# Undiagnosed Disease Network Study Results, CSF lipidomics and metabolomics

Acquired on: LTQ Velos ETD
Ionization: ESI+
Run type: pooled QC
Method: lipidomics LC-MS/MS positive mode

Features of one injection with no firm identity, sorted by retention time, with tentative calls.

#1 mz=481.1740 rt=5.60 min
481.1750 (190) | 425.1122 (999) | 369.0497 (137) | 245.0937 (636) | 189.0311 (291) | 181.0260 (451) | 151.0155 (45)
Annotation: Neutral losses: C4H8 to 425.1122. Tentative formulas, best first: C20H35O9P2+ 0.44.

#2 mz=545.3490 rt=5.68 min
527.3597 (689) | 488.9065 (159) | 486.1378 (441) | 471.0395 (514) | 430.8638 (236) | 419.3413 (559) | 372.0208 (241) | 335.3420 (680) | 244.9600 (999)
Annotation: Tentative composition C31H50N2O4P+. This ion alone may not settle the call. Some main peaks are unassigned, so the spectrum may be mixed.

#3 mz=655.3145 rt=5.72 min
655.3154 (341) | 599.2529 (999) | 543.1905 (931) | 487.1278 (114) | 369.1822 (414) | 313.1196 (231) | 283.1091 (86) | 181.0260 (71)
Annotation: Neutral losses: C4H8 to 599.2529. Tentative formulas, best first: C40H44N2NaO5+ 0.20.

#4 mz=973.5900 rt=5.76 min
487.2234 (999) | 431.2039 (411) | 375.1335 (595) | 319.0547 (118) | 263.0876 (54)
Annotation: Tentative composition C58H87O8P2+. A better scan would help confirm this. (p = 0.73).
Structure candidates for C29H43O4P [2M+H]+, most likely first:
- CC(C)(C)c1cc2c(c(C(C)(C)C)c1)OP(=O)(O)Oc1c(cc(C(C)(C)C)cc1C(C)(C)C)C2 (0.30)
- none of these (0.70)

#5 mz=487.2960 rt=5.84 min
431.2336 (151) C25H36O4P+ (loss of C4H8) | 375.1714 (999) C21H28O4P+ | 319.1087 (193) C17H20O4P+
Annotation: Tentatively CC(C)(C)c1cc2c(c(C(C)(C)C)c1)OP(=O)(O)Oc1c(cc(C(C)(C)C)cc1C(C)(C)C)C2 (C29H43O4P, [M+H]+). Class: Organic phosphoric acids and derivatives. (p = 0.54).
Structure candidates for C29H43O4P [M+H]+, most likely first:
- CC(C)(C)c1cc2c(c(C(C)(C)C)c1)OP(=O)(O)Oc1c(cc(C(C)(C)C)cc1C(C)(C)C)C2 (0.54)
- CC(C)(C)c1ccc2c(C(C)(C)C)c1Cc1c(C(C)(C)C)ccc(c1C(C)(C)C)OP(=O)(O)O2 (0.04)
- COP1(=O)Oc2c(cc(C(C)(C)C)cc2C(C)(C)C)-c2cc(C(C)(C)C)cc(C(C)(C)C)c2O1 (0.04)
- CC(C)(C)c1cc2c(c(C(C)(C)C)c1)Cc1c(cc(C(C)(C)C)cc1C(C)(C)C)OP(=O)(O)O2 (0.04)
- none of these (0.34)

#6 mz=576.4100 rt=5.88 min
559.3853 (69) C30H55O9+ (loss of NH3) | 447.2581 (131) C22H39O9+ | 359.2058 (32) | 321.2422 (100) | 277.2159 (913) C18H29O2+ | 259.2052 (66) C18H27O+ | 233.1897 (460) C16H25O+ | 221.1382 (47) C10H21O5+ | 209.1171 (148) C12H17O3+ | 191.1064 (60) C12H15O2+ | 177.1120 (278) C8H17O4+ | 167.1069 (33) | 165.0908 (397) C10H13O2+ | 163.1115 (34) | 149.0959 (49) C10H13O+ | 147.0803 (138) C10H11O+ | 133.0858 (999) C6H13O3+ | 131.0702 (50) C6H11O3+ | 121.0646 (271) C8H9O+
Annotation: Tentatively Anapoe-X-114, CC(C)(C)CC(C)(C)c1ccc(OCCOCCOCCOCCOCCOCCOCCOCCO)cc1 (C30H54O9, [M+NH4]+). (p = 0.61).
Structure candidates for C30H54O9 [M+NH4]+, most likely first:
- Anapoe-X-114, CC(C)(C)CC(C)(C)c1ccc(OCCOCCOCCOCCOCCOCCOCCOCCO)cc1 (0.61)
- none of these (0.39)

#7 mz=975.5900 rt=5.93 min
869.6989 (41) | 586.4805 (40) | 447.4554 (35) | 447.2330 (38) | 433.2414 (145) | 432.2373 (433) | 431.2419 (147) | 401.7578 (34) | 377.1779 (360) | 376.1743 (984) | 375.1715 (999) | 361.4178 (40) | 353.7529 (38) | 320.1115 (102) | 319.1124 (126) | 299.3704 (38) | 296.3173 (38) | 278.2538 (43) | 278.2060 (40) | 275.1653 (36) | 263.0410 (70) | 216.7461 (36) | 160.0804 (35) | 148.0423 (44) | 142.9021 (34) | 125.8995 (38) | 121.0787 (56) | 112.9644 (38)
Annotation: Tentative composition C58H87O8P2+. What was isolated is the M+2 isotope of that ion.

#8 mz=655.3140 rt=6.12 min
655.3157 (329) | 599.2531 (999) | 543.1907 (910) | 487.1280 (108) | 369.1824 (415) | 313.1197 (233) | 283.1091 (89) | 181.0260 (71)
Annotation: Neutral losses: C4H8 to 599.2531. Tentative formulas, best first: C40H44N2NaO5+ 0.25.
